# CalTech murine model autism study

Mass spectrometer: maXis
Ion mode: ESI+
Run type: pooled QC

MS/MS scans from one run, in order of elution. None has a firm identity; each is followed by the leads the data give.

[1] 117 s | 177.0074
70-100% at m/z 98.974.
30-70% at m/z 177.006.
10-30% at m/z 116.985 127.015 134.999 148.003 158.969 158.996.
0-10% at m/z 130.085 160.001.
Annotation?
Reads as inorganic or metal-containing ion. A better scan would help confirm this.

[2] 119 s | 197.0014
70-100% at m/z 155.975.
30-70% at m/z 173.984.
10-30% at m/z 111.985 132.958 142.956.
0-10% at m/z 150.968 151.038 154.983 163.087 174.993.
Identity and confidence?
Reads as inorganic or metal-containing ion.

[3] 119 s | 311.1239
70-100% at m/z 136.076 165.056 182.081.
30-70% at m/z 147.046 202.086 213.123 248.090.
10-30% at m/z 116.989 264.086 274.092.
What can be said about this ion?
Mass differences fit C5H7NO3 to 182.081. Fragments with one fitting formula: 136.076 C8H10NO+. No formula scored well. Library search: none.

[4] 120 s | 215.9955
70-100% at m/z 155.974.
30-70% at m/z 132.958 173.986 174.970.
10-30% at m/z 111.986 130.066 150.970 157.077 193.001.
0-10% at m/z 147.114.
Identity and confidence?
Reads as inorganic or metal-containing ion. A better scan would help confirm this.

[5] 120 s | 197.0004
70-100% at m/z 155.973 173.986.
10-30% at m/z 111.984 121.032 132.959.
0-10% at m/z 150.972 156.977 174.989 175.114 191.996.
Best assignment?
Reads as inorganic or metal-containing ion.

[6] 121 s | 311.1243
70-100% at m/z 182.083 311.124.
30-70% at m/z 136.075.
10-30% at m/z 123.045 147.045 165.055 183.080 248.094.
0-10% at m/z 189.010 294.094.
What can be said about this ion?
The ion is C14H19N2O6+.

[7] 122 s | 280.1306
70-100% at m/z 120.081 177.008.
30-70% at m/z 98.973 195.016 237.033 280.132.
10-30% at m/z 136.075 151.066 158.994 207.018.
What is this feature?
Fragments with one fitting formula: 120.081 C8H10N+. No formula scored well. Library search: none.

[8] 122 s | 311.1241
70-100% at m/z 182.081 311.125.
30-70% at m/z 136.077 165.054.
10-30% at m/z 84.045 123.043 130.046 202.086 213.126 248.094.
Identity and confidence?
Likely Glutamyltyrosine, NC(CCC(=O)NC(Cc1ccc(O)cc1)C(=O)O)C(=O)O or a close isomer (C14H18N2O6, [M+H]+).
